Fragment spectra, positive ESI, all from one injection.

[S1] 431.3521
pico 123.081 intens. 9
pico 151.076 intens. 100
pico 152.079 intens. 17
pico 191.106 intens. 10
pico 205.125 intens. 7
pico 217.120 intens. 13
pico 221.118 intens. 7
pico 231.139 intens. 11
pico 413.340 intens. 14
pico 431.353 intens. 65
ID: Best ion formula, uncertain: C28H47O3+. A better scan would help confirm this. RT = 8.6 min.
Fragment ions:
- 431.353: C28H47O3+ (precursor)
- 413.340: C28H45O2+ (loss of H2O)
- 231.139: C15H19O2+
- 221.118: C13H17O3+
- 191.106: C12H15O2+
- 151.076: C9H11O2+
- 123.081: C8H11O+

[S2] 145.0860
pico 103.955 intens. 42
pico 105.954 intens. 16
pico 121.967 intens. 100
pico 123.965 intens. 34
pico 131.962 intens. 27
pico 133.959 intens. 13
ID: Best ion formula, uncertain: C7H13O3+. Some main peaks are unassigned, so the spectrum may be mixed. RT = 9.1 min

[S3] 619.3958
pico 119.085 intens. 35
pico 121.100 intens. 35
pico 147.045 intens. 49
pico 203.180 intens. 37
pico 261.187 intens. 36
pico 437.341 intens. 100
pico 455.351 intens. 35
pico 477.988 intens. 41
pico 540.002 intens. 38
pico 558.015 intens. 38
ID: Best ion formula, uncertain: C39H55O6+. A better scan would help confirm this. RT = 8.7 min

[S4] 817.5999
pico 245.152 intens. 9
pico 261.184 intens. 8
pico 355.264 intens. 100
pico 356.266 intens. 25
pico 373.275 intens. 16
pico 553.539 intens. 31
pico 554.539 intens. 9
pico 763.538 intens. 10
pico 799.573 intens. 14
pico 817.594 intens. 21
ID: Best ion formula, uncertain: C48H82NO9+. What was isolated is the M+1 isotope of that ion. RT = 8.5 min

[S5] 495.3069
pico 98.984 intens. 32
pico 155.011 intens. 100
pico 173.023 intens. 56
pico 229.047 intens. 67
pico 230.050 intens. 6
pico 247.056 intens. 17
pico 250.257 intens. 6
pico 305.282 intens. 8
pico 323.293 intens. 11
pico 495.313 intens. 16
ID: Ion formula C24H48O8P+; adduct and structure open. RT = 7.7 min.
Fragment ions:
- 495.313: C24H48O8P+ (precursor)
- 323.293: C21H39O2+
- 247.056: C6H16O8P+
- 229.047: C6H14O7P+
- 98.984: H4O4P+

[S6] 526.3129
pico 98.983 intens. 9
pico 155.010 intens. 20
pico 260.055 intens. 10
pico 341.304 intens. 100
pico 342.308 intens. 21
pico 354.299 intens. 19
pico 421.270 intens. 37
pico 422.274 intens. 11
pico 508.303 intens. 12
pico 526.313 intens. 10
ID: Probably LPS 18:0, C24H48NO9P, as [M+H]+. RT = 7.7 min.
Fragment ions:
- 526.313: C24H49NO9P+ (precursor)
- 508.303: C24H47NO8P+ (loss of H2O)
- 421.270: C21H42O6P+
- 354.299: C21H40NO3+
- 341.304: C21H41O3+
- 155.010: C3H8O5P+
- 98.983: H4O4P+

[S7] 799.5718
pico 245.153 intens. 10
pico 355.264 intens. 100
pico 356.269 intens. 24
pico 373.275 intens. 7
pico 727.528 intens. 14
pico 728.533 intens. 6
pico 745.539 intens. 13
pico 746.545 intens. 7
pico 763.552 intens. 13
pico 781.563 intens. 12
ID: Tentatively CC(CCC(=O)OC1CCC2(C)C(C1)CC(O)C1C2CC(O)C2(C)C(C(C)CCC(=O)O)CCC12)C1CCC2C3C(O)CC4CC(O)CCC4(C)C3CC(O)C12C or a related isomer (C48H78O9, [M+H]+). RT = 8.5 min.
Fragment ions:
- 781.563: C48H77O8+ (loss of H2O)
- 763.552: C48H75O7+ (loss of 2 H2O)
- 745.539: C48H73O6+ (loss of 3 H2O)
- 727.528: C48H71O5+ (loss of H8O4)
- 373.275: C24H37O3+
- 355.264: C24H35O2+
- 245.153: C16H21O2+
Ranked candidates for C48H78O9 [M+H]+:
- 0.35 CC(CCC(=O)OC1CCC2(C)C(C1)CC(O)C1C2CC(O)C2(C)C(C(C)CCC(=O)O)CCC12)C1CCC2C3C(O)CC4CC(O)CCC4(C)C3CC(O)C12C
- 0.07 CC(CCC(=O)OC(=O)CCC(C)C1CCC2C3C(O)CC4CC(O)CCC4(C)C3CC(O)C12C)C1CCC2C3C(O)CC4CC(O)CCC4(C)C3CC(O)C12C
- 0.58 something else

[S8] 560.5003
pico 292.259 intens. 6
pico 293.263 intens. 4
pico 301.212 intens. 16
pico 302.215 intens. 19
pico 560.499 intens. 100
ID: Ion formula C34H67NNaO3+; adduct and structure open. This ion alone may not settle the call. RT = 10.0 min

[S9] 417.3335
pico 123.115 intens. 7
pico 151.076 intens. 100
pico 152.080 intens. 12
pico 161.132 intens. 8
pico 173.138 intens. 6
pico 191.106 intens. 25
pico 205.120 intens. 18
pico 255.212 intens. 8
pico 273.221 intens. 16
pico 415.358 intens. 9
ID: Best ion formula, uncertain: C27H45O3+. A better scan would help confirm this. RT = 10.3 min.
Fragment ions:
- 273.221: C19H29O+
- 191.106: C12H15O2+
- 161.132: C12H17+
- 151.076: C9H11O2+
Ranked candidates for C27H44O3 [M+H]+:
- 0.20 Tigogenin, CC1CCC2(OC1)OC1CC3C4CCC5CC(O)CCC5(C)C4CCC3(C)C1C2C
- 0.11 CC1CCC2(OC1)OC1CC3C4CCC5CCC(O)CC5(C)C4CCC3(C)C1C2C
- 0.04 CC1CCC2(OC1)OC1CC3C4CCC5CCCCC5(C)C4CC(O)C3(C)C1C2C
- 0.03 CC1=C(CCC(C)CO)OC2CC3C4CCC5CC(O)CCC5(C)C4CCC3(C)C12
- 0.62 something else

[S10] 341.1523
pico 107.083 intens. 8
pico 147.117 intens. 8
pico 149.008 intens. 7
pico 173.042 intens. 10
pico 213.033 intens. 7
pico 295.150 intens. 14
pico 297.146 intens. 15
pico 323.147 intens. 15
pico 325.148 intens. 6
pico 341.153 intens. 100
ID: Best ion formula, uncertain: C18H26ClO4+. A better scan would help confirm this. RT = 8.9 min

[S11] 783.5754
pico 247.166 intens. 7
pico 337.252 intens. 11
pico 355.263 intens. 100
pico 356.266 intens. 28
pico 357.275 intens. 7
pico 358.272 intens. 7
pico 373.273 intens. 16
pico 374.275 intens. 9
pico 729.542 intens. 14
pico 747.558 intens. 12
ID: Tentatively CC(CCC(=O)O)C1CCC2C3C(O)CC4CC(OC(=O)CCC(C)C5CCC6C7C(O)CC8CC(O)CCC8(C)C7CC(O)C56C)CCC4(C)C3CCC12C or a related isomer (C48H78O8, [M+H]+). RT = 9.5 min.
Fragment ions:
- 747.558: C48H75O6+ (loss of 2 H2O)
- 729.542: C48H73O5+ (loss of 3 H2O)
- 373.273: C24H37O3+
- 355.263: C24H35O2+
- 337.252: C24H33O+
Ranked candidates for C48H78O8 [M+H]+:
- 0.24 CC(CCC(=O)O)C1CCC2C3C(O)CC4CC(OC(=O)CCC(C)C5CCC6C7C(O)CC8CC(O)CCC8(C)C7CC(O)C56C)CCC4(C)C3CCC12C
- 0.12 CC(CCC(=O)OC1CCC2(C)C(C1)CC(O)C1C2CC(O)C2(C)C(C(C)CCC(=O)O)CCC12)C1CCC2C3CCC4CC(O)CCC4(C)C3CC(O)C12C
- 0.07 CC(CCC(=O)OC1CCC2(C)C(C1)CC(O)C1C2CC(O)C2(C)C(C(C)CCC(=O)O)CCC12)C1CCC2C3C(O)CC4CC(O)CCC4(C)C3CCC12C
- 0.57 something else

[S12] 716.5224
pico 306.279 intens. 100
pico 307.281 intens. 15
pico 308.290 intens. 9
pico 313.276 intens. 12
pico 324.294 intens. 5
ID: Tentatively LNAPE 16:0/N-18:2, CCCCCC=CCC=CCCCCCCCC(=O)NCCOP(=O)(O)OCC(O)COC(=O)CCCCCCCCCCCCCCC or a related isomer (C39H74NO8P, [M+H]+). RT = 10.2 min.
Fragment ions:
- 313.276: C22H35N+•
- 306.279: C20H36NO+
Ranked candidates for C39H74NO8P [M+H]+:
- 0.69 LNAPE 16:0/N-18:2, CCCCCC=CCC=CCCCCCCCC(=O)NCCOP(=O)(O)OCC(O)COC(=O)CCCCCCCCCCCCCCC
- 0.08 CCCCCC=CCC=CCCCCCCCC(=O)NCCOP(=O)(O)OCC(COCCCCCCCCCCCCCC)OC(C)=O
- 0.04 CCCCCC=CCC=CCCCCCCCC(=O)NCCOP(=O)(O)OCC(COCCCCCCCCCCC(C)C)OC(=O)CC
- 0.19 something else

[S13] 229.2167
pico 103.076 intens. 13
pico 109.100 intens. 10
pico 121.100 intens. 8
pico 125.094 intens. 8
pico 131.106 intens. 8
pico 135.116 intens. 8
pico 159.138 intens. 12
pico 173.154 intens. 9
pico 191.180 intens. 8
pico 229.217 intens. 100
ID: Ion formula C14H29O2+; adduct and structure open. A better scan would help confirm this. RT = 8.9 min

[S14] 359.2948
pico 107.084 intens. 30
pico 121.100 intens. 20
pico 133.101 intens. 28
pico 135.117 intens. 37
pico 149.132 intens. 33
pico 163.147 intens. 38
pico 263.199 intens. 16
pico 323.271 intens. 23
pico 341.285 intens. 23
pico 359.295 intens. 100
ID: Tentatively Lithocholic acid, CC(CCC(=O)O)C1CCC2C3CCC4CC(O)CCC4(C)C3CCC12C (C24H40O3, [M+H-H2O]+). RT = 7.5 min.
Fragment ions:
- 359.295: C24H39O2+ (precursor)
- 341.285: C24H37O+ (loss of H2O)
- 163.147: C12H19+
- 149.132: C11H17+
- 135.117: C10H15+
- 133.101: C10H13+
Ranked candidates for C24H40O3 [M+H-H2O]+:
- 0.50 Lithocholic acid, CC(CCC(=O)O)C1CCC2C3CCC4CC(O)CCC4(C)C3CCC12C
- 0.04 CC(CCC(=O)O)C1CCC2C3CCC4(O)CCCCC4(C)C3CCC12C
- 0.04 CC(CCC(=O)O)C1CCC2C3CCC4CCCC(O)C4(C)C3CCC12C
- 0.42 something else

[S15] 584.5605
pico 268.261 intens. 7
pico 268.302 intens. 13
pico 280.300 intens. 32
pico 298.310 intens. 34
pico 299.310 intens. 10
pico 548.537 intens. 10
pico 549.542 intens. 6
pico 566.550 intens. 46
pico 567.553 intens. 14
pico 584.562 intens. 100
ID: C36H74NO4+; most likely C36H73NO4 as [M+H]+. No structure assigned. A better scan would help confirm this. RT = 10.0 min.
Fragment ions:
- 584.562: C36H74NO4+ (precursor)
- 566.550: C36H72NO3+ (loss of H2O)
- 298.310: C19H40NO+
- 280.300: C19H38N+

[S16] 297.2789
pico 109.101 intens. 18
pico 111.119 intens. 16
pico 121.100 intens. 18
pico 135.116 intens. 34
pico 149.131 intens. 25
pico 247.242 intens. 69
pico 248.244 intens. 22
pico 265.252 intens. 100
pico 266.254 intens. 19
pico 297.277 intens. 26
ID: Probably FA 18:1 methyl ester, C19H36O2, as [M+H]+. A better scan would help confirm this. RT = 9.5 min.
Fragment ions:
- 297.277: C19H37O2+ (precursor)
- 265.252: C18H33O+ (loss of CH4O)
- 247.242: C18H31+ (loss of CH6O2)
- 109.101: C8H13+

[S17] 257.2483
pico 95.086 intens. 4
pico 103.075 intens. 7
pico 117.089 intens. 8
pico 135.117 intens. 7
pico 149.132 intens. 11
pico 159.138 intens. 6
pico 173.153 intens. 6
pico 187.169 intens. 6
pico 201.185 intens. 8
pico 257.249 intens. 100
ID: Best ion formula, uncertain: C16H33O2+. RT = 10.0 min

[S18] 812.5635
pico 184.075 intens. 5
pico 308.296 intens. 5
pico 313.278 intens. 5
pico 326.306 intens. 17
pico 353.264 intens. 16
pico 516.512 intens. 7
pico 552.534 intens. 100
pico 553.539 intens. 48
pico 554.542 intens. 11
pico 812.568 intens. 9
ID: C41H83NO12P+; most likely C41H82NO12P as [M+H]+. No structure assigned. RT = 9.1 min.
Fragment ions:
- 812.568: C41H83NO12P+ (precursor)
- 552.534: C35H70NO3+
- 516.512: C35H66NO+
- 326.306: C20H40NO2+
- 308.296: C20H38NO+
- 184.075: C12H10NO+

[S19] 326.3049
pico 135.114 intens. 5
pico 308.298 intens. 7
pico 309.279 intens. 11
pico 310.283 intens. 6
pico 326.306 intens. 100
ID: Ion formula C20H40NO2+; adduct and structure open. RT = 8.8 min

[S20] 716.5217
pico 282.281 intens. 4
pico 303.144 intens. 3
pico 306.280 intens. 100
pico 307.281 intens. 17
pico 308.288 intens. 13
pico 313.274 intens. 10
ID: Tentatively LNAPE 16:0/N-18:2, CCCCCC=CCC=CCCCCCCCC(=O)NCCOP(=O)(O)OCC(O)COC(=O)CCCCCCCCCCCCCCC or a related isomer (C39H74NO8P, [M+H]+). RT = 9.1 min.
Fragment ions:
- 313.274: C19H37O3+
- 306.280: C20H36NO+
Ranked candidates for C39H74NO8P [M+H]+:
- 0.69 LNAPE 16:0/N-18:2, CCCCCC=CCC=CCCCCCCCC(=O)NCCOP(=O)(O)OCC(O)COC(=O)CCCCCCCCCCCCCCC
- 0.08 CCCCCC=CCC=CCCCCCCCC(=O)NCCOP(=O)(O)OCC(COCCCCCCCCCCCCCC)OC(C)=O
- 0.04 CCCCCC=CCC=CCCCCCCCC(=O)NCCOP(=O)(O)OCC(COCCCCCCCCCCC(C)C)OC(=O)CC
- 0.19 something else

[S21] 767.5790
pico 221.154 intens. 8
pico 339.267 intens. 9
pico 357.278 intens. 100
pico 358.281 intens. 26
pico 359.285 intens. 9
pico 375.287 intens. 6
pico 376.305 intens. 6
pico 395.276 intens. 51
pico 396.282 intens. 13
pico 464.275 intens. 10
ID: Tentatively CC(CCC(=O)OC1CCC2(C)C(CCC3C2CC(O)C2(C)C(C(C)CCC(=O)O)CCC32)C1)C1CCC2C3CCC4CC(O)CCC4(C)C3CC(O)C12C or a related isomer (C48H78O7, [M+H]+). A better scan would help confirm this. RT = 10.0 min.
Fragment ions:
- 464.275: C26H40O7+•
- 375.287: C24H39O3+
- 357.278: C24H37O2+
- 339.267: C24H35O+
- 221.154: C14H21O2+
Ranked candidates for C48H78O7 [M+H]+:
- 0.11 CC(CCC(=O)OC1CCC2(C)C(C1)CC(O)C1C2CCC2(C)C(C(C)CCC(=O)O)CCC12)C1CCC2C3C(O)CC4CC(O)CCC4(C)C3CCC12C
- 0.08 CC(CCC(=O)OC1CCC2(C)C(CCC3C2CC(O)C2(C)C(C(C)CCC(=O)O)CCC32)C1)C1CCC2C3CCC4CC(O)CCC4(C)C3CC(O)C12C
- 0.03 CC(CCC(=O)O)C1CCC2C3C(O)CC4CC(OC(=O)CCC(C)C5CCC6C7CCC8CC(O)CCC8(C)C7CC(O)C56C)CCC4(C)C3CCC12C
- 0.03 CC(CCC(=O)OC1CCC2(C)C(C1)CC(O)C1C2CCC2(C)C(C(C)CCC(=O)O)CCC12)C1CCC2C3CC(O)C4CC(O)CCC4(C)C3CCC12C
- 0.03 CC(CCC(=O)OC1CC2CC(O)CCC2(C)C2CCC3(C)C(C(C)CCC(=O)O)CCC3C12)C1CCC2C3C(O)CC4CC(O)CCC4(C)C3CCC12C
- 0.72 something else

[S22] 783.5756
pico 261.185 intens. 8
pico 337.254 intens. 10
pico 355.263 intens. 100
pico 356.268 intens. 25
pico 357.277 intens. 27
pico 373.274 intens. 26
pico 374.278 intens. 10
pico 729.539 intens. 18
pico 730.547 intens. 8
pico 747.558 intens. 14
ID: Tentatively CC(CCC(=O)O)C1CCC2C3C(O)CC4CC(OC(=O)CCC(C)C5CCC6C7C(O)CC8CC(O)CCC8(C)C7CC(O)C56C)CCC4(C)C3CCC12C or a related isomer (C48H78O8, [M+H]+). RT = 8.7 min.
Fragment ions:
- 747.558: C48H75O6+ (loss of 2 H2O)
- 373.274: C24H37O3+
- 357.277: C24H37O2+
- 355.263: C24H35O2+
- 337.254: C24H33O+
- 261.185: C17H25O2+
Ranked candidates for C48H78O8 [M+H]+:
- 0.24 CC(CCC(=O)O)C1CCC2C3C(O)CC4CC(OC(=O)CCC(C)C5CCC6C7C(O)CC8CC(O)CCC8(C)C7CC(O)C56C)CCC4(C)C3CCC12C
- 0.12 CC(CCC(=O)OC1CCC2(C)C(C1)CC(O)C1C2CC(O)C2(C)C(C(C)CCC(=O)O)CCC12)C1CCC2C3CCC4CC(O)CCC4(C)C3CC(O)C12C
- 0.07 CC(CCC(=O)OC1CCC2(C)C(C1)CC(O)C1C2CC(O)C2(C)C(C(C)CCC(=O)O)CCC12)C1CCC2C3C(O)CC4CC(O)CCC4(C)C3CCC12C
- 0.57 something else

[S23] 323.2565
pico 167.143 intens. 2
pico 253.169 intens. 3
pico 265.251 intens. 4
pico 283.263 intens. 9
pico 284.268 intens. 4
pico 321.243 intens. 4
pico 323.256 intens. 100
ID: Best ion formula, uncertain: C20H35O3+. A better scan would help confirm this. RT = 8.1 min

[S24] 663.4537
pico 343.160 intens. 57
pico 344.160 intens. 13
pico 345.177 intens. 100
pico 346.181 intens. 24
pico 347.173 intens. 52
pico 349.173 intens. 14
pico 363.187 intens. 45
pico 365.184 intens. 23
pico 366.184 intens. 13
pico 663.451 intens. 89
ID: No formula scored well. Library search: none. RT = 8.1 min

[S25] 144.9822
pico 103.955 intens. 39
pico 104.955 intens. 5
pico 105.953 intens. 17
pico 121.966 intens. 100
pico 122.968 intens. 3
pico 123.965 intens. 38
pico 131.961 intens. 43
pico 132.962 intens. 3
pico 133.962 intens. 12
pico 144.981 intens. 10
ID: Likely inorganic or metal-containing ion. RT = 8.4 min

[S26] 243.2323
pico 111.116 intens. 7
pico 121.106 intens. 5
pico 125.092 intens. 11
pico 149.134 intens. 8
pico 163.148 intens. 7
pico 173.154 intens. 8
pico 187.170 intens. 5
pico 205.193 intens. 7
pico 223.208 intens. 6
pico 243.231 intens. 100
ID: C15H31O2+; most likely C15H30O2 as [M+H]+. No structure assigned. RT = 9.3 min

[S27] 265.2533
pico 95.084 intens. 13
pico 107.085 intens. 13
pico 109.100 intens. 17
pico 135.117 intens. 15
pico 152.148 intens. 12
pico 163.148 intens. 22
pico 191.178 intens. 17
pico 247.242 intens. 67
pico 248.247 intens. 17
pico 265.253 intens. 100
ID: Ion formula C18H33O+; adduct and structure open. A better scan would help confirm this. RT = 8.1 min.
Fragment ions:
- 265.253: C18H33O+ (precursor)
- 247.242: C18H31+ (loss of H2O)
- 163.148: C12H19+
- 135.117: C10H15+
- 107.085: C8H11+

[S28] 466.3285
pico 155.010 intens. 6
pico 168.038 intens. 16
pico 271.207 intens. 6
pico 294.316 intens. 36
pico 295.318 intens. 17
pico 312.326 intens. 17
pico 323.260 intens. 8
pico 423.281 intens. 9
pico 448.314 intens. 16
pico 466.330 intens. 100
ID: C23H49NO6P+; most likely C23H48NO6P as [M+H]+. No structure assigned. A better scan would help confirm this. RT = 8.1 min.
Fragment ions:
- 466.330: C23H49NO6P+ (precursor)
- 323.260: C20H35O3+
- 312.326: C20H42NO+
- 294.316: C20H40N+
- 155.010: C3H8O5P+

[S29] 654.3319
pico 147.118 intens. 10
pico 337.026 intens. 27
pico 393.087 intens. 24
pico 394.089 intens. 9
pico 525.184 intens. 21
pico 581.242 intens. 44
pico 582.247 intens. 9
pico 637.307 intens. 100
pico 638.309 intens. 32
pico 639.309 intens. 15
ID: Best ion formula, uncertain: C33H54NO8P2+. This ion alone may not settle the call. RT = 9.8 min.
Fragment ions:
- 637.307: C33H51O8P2+ (loss of NH3)
- 581.242: C29H43O8P2+ (loss of C4H11N)
- 393.087: C15H23O8P2+
- 337.026: C18H10O5P+

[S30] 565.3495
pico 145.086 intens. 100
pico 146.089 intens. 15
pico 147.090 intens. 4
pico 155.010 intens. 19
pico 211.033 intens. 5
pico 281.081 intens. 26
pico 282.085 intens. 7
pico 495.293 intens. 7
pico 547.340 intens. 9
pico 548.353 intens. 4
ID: C28H54O9P+; most likely C28H53O9P as [M+H]+. No structure assigned. RT = 9.1 min.
Fragment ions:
- 547.340: C28H52O8P+ (loss of H2O)
- 155.010: C3H8O5P+
- 145.086: C7H13O3+

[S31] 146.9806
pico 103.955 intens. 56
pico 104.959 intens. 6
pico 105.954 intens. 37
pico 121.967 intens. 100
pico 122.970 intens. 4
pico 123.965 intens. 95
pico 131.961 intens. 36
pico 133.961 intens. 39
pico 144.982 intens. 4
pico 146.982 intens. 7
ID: Likely inorganic or metal-containing ion. RT = 10.1 min

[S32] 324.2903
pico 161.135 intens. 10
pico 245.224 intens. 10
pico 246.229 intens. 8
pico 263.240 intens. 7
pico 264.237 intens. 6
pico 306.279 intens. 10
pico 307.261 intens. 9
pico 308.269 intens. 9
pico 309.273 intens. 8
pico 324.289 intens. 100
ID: Ion formula C20H38NO2+; adduct and structure open. RT = 8.1 min

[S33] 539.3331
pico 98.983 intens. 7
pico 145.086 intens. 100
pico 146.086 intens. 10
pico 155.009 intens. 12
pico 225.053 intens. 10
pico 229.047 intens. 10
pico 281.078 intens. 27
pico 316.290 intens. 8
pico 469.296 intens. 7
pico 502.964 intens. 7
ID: Best ion formula, uncertain: C26H52O9P+. RT = 8.8 min.
Fragment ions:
- 281.078: C10H18O7P+
- 229.047: C6H14O7P+
- 145.086: C7H13O3+
- 98.983: H4O4P+

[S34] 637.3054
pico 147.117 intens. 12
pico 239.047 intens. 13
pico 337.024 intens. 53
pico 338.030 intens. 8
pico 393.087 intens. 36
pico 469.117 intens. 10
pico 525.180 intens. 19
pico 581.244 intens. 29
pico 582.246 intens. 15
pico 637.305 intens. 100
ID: Best ion formula, uncertain: C33H51O8P2+. RT = 9.8 min.
Fragment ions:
- 637.305: C33H51O8P2+ (precursor)
- 581.244: C29H43O8P2+ (loss of C4H8)
- 525.180: C25H35O8P2+
- 469.117: C21H27O8P2+
- 393.087: C15H23O8P2+
- 239.047: C11H12O4P+
- 147.117: C11H15+
Ranked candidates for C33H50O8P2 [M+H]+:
- 0.47 CC(C)(C)c1ccc(OP2(=O)OCC3(CO2)COP(=O)(Oc2ccc(C(C)(C)C)cc2C(C)(C)C)OC3)c(C(C)(C)C)c1
- 0.53 something else

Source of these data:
Organism: Homo sapiens
MS platform: maXis
Study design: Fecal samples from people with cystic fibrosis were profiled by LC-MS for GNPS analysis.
Material: feces
Clinical group: cystic fibrosis
Data set: CF Fecal study
Keywords: cystic fibrosis, fecal
